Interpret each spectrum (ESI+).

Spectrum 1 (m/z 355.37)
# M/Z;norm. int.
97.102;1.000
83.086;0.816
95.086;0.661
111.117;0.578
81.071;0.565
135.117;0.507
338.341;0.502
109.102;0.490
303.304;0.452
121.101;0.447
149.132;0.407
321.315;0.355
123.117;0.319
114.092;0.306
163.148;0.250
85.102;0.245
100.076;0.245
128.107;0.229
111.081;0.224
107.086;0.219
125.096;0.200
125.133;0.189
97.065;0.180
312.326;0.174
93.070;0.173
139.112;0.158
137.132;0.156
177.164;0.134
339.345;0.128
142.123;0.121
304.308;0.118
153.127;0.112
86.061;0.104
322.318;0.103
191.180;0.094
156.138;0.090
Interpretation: Small ions: 128.107 C7H14NO+, 125.133 C9H17+, 125.096 C8H13O+, 123.117 C9H15+, 121.101 C9H13+, 114.092 C6H12NO+, 111.117 C8H15+, 111.081 C7H11O+, 109.102 C8H13+, 107.086 C8H11+, 100.076 C5H10NO+, 97.102 C7H13+, 97.065 C6H9O+, 95.086 C7H11+, 93.070 C7H9+, 86.061 C4H8NO+, 85.102 C6H13+, 83.086 C6H11+, 81.071 C6H9+. Formula: undetermined. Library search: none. Retention 45.7 min.

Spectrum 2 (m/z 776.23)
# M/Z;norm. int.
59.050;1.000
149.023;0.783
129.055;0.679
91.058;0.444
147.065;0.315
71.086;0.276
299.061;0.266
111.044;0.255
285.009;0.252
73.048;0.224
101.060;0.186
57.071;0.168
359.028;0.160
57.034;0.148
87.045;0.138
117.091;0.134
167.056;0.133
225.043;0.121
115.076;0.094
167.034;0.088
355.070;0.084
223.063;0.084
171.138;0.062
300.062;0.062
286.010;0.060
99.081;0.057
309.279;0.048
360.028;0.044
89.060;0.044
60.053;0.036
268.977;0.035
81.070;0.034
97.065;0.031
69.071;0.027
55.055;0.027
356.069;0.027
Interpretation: Small ions: 129.055 C6H9O3+, 117.091 C6H13O2+, 115.076 C6H11O2+, 111.044 C6H7O2+, 101.060 C5H9O2+, 99.081 C6H11O+, 87.045 C4H7O2+, 71.086 C5H11+, 59.050 C3H7O+. Formula: undetermined. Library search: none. Retention 45.7 min.

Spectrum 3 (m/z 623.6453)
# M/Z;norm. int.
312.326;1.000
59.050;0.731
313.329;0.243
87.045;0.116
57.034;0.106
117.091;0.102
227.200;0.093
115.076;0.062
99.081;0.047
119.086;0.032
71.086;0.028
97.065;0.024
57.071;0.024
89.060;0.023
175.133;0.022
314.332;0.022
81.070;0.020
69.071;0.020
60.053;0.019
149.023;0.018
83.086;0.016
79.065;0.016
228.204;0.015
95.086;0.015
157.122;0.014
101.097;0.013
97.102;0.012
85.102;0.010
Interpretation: Possibly a dimer of the ion at 312.326. Small ions: 117.091 C6H13O2+, 115.076 C6H11O2+, 87.045 C4H7O2+, 59.050 C3H7O+. Formula: undetermined. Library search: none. Retention 45.8 min.

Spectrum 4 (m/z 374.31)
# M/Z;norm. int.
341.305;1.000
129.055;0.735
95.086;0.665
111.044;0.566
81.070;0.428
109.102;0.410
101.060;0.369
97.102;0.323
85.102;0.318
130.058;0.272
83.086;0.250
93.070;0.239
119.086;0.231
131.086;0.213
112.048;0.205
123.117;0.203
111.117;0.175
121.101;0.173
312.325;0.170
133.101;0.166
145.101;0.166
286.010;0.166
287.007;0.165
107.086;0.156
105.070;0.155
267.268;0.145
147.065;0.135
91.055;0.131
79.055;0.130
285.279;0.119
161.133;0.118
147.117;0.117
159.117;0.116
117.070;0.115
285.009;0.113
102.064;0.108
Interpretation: Small ions: 131.086 C10H11+, 129.055 C6H9O3+, 123.117 C9H15+, 121.101 C9H13+, 119.086 C9H11+, 117.070 C9H9+, 111.117 C8H15+, 111.044 C6H7O2+, 109.102 C8H13+, 107.086 C8H11+, 105.070 C8H9+, 101.060 C5H9O2+, 97.102 C7H13+, 95.086 C7H11+, 93.070 C7H9+, 91.055 C7H7+, 85.102 C6H13+, 83.086 C6H11+, 81.070 C6H9+, 79.055 C6H7+. Formula: undetermined. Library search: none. Retention 45.7 min.

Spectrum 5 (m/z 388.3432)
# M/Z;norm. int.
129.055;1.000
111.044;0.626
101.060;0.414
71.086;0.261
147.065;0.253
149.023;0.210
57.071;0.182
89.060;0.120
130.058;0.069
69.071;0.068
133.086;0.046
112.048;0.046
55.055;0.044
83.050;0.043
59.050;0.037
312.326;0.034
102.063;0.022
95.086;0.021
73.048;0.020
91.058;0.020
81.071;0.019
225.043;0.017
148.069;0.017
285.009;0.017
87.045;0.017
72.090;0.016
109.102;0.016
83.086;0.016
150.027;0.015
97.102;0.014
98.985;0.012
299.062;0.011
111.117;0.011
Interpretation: Small ions: 111.044 C6H7O2+, 101.060 C5H9O2+, 89.060 C4H9O2+, 71.086 C5H11+, 69.071 C5H9+, 57.071 C4H9+. Formula: undetermined. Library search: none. Retention 45.8 min.

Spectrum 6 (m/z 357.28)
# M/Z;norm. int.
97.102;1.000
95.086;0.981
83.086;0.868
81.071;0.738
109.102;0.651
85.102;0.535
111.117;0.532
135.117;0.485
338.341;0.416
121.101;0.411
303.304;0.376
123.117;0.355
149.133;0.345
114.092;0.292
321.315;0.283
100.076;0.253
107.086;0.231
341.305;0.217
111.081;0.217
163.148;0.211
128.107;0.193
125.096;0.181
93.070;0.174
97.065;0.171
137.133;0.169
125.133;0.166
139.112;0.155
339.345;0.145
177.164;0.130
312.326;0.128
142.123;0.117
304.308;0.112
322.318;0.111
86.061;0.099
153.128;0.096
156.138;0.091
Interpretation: Small ions: 128.107 C7H14NO+, 125.133 C9H17+, 125.096 C8H13O+, 123.117 C9H15+, 121.101 C9H13+, 114.092 C6H12NO+, 111.117 C8H15+, 111.081 C7H11O+, 109.102 C8H13+, 107.086 C8H11+, 100.076 C5H10NO+, 97.102 C7H13+, 97.065 C6H9O+, 95.086 C7H11+, 93.070 C7H9+, 86.061 C4H8NO+, 85.102 C6H13+, 83.086 C6H11+, 81.071 C6H9+. Formula: undetermined. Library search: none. Retention 45.7 min.

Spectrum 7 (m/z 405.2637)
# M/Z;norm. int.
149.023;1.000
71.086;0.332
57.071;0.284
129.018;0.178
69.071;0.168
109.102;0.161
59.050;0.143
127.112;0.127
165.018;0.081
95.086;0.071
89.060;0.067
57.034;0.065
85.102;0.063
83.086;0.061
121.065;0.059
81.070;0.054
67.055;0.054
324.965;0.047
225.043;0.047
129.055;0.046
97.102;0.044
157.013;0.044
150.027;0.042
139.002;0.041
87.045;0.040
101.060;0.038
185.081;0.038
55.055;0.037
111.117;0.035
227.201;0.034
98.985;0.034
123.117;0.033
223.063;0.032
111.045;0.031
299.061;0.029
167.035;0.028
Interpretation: Small ions: 127.112 C8H15O+, 121.065 C8H9O+, 109.102 C8H13+, 95.086 C7H11+, 89.060 C4H9O2+, 85.102 C6H13+, 83.086 C6H11+, 81.070 C6H9+, 71.086 C5H11+, 69.071 C5H9+, 67.055 C5H7+, 59.050 C3H7O+. Formula: undetermined. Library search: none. Retention 45.7 min.

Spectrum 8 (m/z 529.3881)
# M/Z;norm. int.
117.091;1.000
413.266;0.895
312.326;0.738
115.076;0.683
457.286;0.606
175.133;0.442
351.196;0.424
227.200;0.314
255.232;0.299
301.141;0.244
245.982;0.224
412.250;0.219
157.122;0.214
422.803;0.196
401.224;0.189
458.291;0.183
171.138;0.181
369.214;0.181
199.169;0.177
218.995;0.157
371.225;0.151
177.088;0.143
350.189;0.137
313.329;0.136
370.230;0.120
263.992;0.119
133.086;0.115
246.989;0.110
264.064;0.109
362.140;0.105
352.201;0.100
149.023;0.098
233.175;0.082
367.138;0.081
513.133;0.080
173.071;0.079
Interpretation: Small ions: 117.091 C6H13O2+, 115.076 C6H11O2+. Formula: undetermined. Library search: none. Retention 45.8 min.

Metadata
Organism: Theonella swinhoei
Mass spectrometer: Q Exactive
Strain: yellow chemotype
Material: whole sponge
Dataset: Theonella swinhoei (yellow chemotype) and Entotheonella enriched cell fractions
